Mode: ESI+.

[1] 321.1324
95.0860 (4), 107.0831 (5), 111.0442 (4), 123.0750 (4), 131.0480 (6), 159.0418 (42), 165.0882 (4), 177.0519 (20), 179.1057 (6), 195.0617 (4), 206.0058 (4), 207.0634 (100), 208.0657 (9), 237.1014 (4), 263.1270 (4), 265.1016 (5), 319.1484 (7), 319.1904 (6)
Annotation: Tentative composition C17H21O6+. Another ion of the same compound would help confirm this. tR 239 s.
Fragment ions: 207.0634 = C11H11O4+ | 179.1057 = C11H15O2+ | 177.0519 = C10H9O3+ | 159.0418 = C10H7O2+ | 131.0480 = C9H7O+ | 111.0442 = C6H7O2+

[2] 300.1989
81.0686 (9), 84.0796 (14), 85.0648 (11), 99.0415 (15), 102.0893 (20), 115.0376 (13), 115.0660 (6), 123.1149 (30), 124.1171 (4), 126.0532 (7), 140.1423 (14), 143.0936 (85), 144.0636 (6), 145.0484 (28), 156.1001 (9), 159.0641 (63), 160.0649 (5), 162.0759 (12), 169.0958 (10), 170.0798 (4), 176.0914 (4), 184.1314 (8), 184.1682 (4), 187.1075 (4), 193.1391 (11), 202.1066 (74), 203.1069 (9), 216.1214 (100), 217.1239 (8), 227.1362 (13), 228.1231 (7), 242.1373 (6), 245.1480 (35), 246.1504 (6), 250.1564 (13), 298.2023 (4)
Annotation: Low-mass fragments fit 140.1423 C9H18N+, 85.0648 C5H9O+, 84.0796 C5H10N+. No confident formula. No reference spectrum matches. tR 153 s.

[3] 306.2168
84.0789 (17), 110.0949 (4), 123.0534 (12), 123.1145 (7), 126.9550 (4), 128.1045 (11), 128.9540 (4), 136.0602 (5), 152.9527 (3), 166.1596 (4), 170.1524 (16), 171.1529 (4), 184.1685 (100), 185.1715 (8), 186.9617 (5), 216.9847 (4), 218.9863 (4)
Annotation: Low-mass fragments fit 84.0789 C5H10N+. Ranked ion formulas (unconfirmed): C17H28N3O2+ (59% of fragment height). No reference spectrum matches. tR 14 s.

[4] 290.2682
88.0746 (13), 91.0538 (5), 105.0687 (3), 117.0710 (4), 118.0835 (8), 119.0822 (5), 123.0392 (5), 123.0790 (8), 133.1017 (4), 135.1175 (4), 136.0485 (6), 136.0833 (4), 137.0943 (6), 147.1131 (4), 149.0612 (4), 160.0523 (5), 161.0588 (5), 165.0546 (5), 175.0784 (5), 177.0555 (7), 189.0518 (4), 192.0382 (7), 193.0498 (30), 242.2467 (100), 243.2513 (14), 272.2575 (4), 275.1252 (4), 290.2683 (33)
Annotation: Tentative composition C16H36NO3+. tR 246 s.
Fragment ions: 290.2683 = precursor | 242.2467 = C15H32NO+ (CH4O2 lost) | 137.0943 = C9H13O+ | 123.0790 = C8H11O+ | 91.0538 = C7H7+ | 88.0746 = C4H10NO+

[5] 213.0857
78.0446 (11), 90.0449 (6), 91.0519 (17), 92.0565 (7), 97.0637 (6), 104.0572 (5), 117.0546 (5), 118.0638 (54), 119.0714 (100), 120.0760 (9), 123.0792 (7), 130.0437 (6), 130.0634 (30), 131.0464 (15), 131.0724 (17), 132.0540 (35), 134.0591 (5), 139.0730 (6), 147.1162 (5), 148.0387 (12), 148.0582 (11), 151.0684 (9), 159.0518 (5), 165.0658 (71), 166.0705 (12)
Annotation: [M+H]+ of C9H12N2O4, probably NC(CO)C(O)c1ccc([N+](=O)[O-])cc1. tR 27 s.

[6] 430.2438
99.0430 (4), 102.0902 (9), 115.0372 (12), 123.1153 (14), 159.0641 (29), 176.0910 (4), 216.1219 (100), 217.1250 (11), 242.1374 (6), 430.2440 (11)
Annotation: [M+H]+ of C21H35NO8, probably COC(=O)CCC(=O)OCCN1C(C)(C)CC(OC(=O)CCC(=O)OC)CC1(C)C. Class: Carboxylic acids and derivatives. tR 177 s.
Fragment ions: 430.2440 = precursor | 242.1374 = C12H20NO4+ | 216.1219 = C10H18NO4+ | 176.0910 = C7H14NO4+ | 159.0641 = C7H11O4+ (piece *CCOC(=O)CCC(=O)OC) | 123.1153 = C9H15+ | 115.0372 = C5H7O3+ (piece *C(=O)CCC(=O)OC) | 102.0902 = C5H12NO+ | 99.0430 = C5H7O2+
Ranked candidates for C21H35NO8 [M+H]+: COC(=O)CCC(=O)OCCN1C(C)(C)CC(OC(=O)CCC(=O)OC)CC1(C)C, p=0.78 | not listed, p=0.22

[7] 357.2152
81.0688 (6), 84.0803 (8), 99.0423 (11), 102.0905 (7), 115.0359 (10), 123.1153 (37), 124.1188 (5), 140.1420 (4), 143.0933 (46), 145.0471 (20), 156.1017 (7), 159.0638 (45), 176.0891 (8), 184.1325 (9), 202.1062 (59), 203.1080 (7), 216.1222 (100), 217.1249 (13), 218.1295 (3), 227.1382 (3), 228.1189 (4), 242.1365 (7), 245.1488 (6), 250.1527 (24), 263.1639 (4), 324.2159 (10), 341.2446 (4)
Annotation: Reads as magnesium adduct ion (MgC17H34N2O2Cl+). tR 176 s.

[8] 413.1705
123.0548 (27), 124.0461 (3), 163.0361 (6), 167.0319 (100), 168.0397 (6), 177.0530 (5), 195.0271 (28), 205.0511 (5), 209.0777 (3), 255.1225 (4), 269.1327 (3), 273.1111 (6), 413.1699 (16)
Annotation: Ranked ion formulas (unconfirmed): C22H25N2O6+ (95% of fragment height). If right, neutral C22H24N2O6, [M+H]+. Assuming C22H25N2O6+: main product ions: 273.1111 C16H17O4+, 195.0271 C9H7O5+, 177.0530 C10H9O3+, 167.0319 C8H7O4+, 163.0361 C9H7O3+. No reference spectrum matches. tR 171 s.

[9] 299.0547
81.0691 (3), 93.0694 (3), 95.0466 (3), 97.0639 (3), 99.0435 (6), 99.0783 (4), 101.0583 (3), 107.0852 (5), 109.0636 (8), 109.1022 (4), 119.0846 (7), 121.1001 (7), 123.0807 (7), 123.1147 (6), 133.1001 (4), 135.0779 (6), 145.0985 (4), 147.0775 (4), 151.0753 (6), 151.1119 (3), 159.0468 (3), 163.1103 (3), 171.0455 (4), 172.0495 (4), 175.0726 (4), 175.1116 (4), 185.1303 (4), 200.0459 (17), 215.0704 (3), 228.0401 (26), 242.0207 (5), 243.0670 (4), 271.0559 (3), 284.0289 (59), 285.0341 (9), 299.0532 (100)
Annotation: Ion C16H11O6+, likely [M+H]+ of C16H10O6; structure open. tR 239 s.
Fragment ions: 299.0532 = precursor | 271.0559 = C15H11O5+ (CO lost)
Ranked candidates for C16H10O6 [M+H]+: 3'-Methoxycoumestrol, COc1cc2c(cc1O)oc1c3ccc(O)cc3oc(=O)c21, p=0.23 | 2,7-dihydroxy-3-methoxy-[1]benzofuro[2,3-b]chromen-11-one, COc1cc2oc3oc4c(O)cccc4c3c(=O)c2cc1O, p=0.07 | 3,9-dihydroxy-4-methoxy-[1]benzofuro[3,2-c]chromen-6-one, COc1c(O)ccc2c1oc(=O)c1c3ccc(O)cc3oc21, p=0.05 | 3,8-dihydroxy-9-methoxy-[1]benzofuro[3,2-c]chromen-6-one, COc1cc2oc3c4ccc(O)cc4oc(=O)c3c2cc1O, p=0.05 | Isotrifoliol, COc1cc(O)cc2oc(=O)c3c4ccc(O)cc4oc3c12, p=0.04 | not listed, p=0.56

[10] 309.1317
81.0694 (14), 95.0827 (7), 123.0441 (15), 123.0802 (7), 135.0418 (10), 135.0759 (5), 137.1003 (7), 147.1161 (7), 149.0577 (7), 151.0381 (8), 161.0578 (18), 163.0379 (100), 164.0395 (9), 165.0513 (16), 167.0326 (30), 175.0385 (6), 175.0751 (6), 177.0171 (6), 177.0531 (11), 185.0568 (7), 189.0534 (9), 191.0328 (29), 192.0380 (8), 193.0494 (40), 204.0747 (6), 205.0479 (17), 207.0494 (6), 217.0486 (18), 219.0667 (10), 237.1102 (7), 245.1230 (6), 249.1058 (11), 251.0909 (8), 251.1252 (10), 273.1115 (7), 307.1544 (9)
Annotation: Tentatively CC1CCCC(O)CC(=O)Cc2cc(O)cc(O)c2C(=O)O1 or a related isomer (C16H20O6, [M+H]+). Class: Macrolides and analogues. tR 205 s.
Fragment ions: 273.1115 = C16H17O4+ (2 H2O lost) | 251.1252 = C14H19O4+ (C2H2O2 lost) | 251.0909 = C13H15O5+ (C3H6O lost) | 205.0479 = C11H9O4+ | 191.0328 = C10H7O4+ | 189.0534 = C11H9O3+ | 177.0531 = C10H9O3+ | 177.0171 = C9H5O4+ | 175.0751 = C11H11O2+ | 175.0385 = C10H7O3+ | 167.0326 = C8H7O4+ | 163.0379 = C9H7O3+ | 161.0578 = C10H9O2+ | 151.0381 = C8H7O3+ | 149.0577 = C9H9O2+ | 147.1161 = C11H15+ | 135.0418 = C8H7O2+ | 123.0802 = C8H11O+ | 81.0694 = C6H9+

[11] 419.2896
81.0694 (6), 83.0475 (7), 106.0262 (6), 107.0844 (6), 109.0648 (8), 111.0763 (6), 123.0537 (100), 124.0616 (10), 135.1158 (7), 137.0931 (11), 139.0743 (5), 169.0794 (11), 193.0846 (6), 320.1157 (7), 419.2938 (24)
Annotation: Low-mass fragments fit 135.1158 C10H15+, 109.0648 C7H9O+, 107.0844 C8H11+, 81.0694 C6H9+. No confident formula. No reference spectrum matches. tR 220 s.

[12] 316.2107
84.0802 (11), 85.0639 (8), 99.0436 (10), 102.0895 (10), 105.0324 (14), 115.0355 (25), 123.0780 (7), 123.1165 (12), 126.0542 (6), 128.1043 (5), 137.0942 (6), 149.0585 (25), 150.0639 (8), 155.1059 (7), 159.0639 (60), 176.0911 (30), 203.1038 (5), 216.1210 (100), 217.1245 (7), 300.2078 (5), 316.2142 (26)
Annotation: Tentatively COC(=O)CCC(=O)OCCN1C(C)(C)CC(O)CC1(C)C (C16H29NO5, [M+H]+). tR 71 s.
Fragment ions: 216.1210 = C10H18NO4+ | 203.1038 = C13H15O2+ | 176.0911 = C7H14NO4+ | 159.0639 = C7H11O4+ | 155.1059 = C9H15O2+ | 149.0585 = C9H9O2+ | 137.0942 = C9H13O+ | 126.0542 = C6H8NO2+ | 123.1165 = C9H15+ | 123.0780 = C8H11O+ | 105.0324 = C7H5O+ | 102.0895 = C5H12NO+ | 99.0436 = C5H7O2+ | 85.0639 = C5H9O+ | 84.0802 = C5H10N+
Ranked candidates for C16H29NO5 [M+H]+: COC(=O)CCC(=O)OCCN1C(C)(C)CC(O)CC1(C)C, p=0.52 | C=C(CC(=O)OC)OOCCN1C(C)(C)CC(O)CC1(C)C, p=0.06 | COC(=O)CCC(=O)OCCN1C(C)(C)CCC(O)C1(C)C, p=0.03 | not listed, p=0.39

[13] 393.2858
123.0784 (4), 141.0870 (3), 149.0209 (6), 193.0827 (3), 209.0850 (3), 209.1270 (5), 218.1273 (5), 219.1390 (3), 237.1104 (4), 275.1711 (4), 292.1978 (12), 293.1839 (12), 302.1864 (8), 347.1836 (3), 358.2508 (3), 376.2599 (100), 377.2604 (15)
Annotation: Ion formula C21H37N4O3+; adduct and structure open. tR 267 s.

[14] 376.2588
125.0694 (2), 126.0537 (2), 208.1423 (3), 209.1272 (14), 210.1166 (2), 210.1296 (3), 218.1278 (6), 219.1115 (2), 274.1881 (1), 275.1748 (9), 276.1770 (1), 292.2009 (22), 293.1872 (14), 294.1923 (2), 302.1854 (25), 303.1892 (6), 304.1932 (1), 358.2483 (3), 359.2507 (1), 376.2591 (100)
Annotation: [M+H]+ of C21H33N3O3, probably CC(C)(C)C(=O)Nc1cc(NC(=O)C(C)(C)C)cc(NC(=O)C(C)(C)C)c1. Class: Benzene and substituted derivatives. tR 264 s.
Fragment ions: 376.2591 = precursor | 358.2483 = C21H32N3O2+ (H2O lost) | 275.1748 = C16H23N2O2+ (piece *c1cc(NC(=O)C(C)(C)C)cc(NC(=O)C(C)(C)C)c1) | 219.1115 = C12H15N2O2+ | 209.1272 = C11H17N2O2+ | 208.1423 = C11H18N3O+ | 126.0537 = C6H8NO2+ | 125.0694 = C6H9N2O+
Ranked candidates for C21H33N3O3 [M+H]+: CC(C)(C)C(=O)Nc1cc(NC(=O)C(C)(C)C)cc(NC(=O)C(C)(C)C)c1, p=0.71 | not listed, p=0.29

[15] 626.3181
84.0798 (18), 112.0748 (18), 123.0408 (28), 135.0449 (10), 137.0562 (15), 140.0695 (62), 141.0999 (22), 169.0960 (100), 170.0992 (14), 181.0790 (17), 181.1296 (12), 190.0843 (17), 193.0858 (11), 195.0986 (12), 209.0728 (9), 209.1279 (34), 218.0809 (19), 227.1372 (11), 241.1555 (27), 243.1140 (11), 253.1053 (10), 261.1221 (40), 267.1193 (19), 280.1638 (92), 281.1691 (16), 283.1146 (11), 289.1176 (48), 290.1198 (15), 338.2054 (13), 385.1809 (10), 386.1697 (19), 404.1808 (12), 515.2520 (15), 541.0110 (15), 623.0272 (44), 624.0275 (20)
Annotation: Ion C32H44N5O8+, likely [M+H]+ of C32H43N5O8; structure open. tR 233 s.
Fragment ions: 515.2520 = C31H35N2O5+ | 280.1638 = C14H22N3O3+ | 261.1221 = C14H17N2O3+ | 243.1140 = C19H15+ | 241.1555 = C17H21O+ | 227.1372 = C11H19N2O3+ | 209.1279 = C11H17N2O2+ | 190.0843 = C11H12NO2+ | 169.0960 = C8H13N2O2+ | 140.0695 = C7H10NO2+ | 112.0748 = C6H10NO+ | 84.0798 = C5H10N+

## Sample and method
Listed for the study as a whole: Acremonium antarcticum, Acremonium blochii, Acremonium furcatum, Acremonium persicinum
Instrument: impact HD
Preparation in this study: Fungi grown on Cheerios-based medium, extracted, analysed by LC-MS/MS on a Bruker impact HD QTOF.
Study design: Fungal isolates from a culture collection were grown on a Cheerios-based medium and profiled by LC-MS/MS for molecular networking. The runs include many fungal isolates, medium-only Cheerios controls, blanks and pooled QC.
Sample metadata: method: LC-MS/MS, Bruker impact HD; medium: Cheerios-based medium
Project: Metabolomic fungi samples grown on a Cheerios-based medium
Tags: Metabolomic, fungi, Microbes, Cheerios
Repository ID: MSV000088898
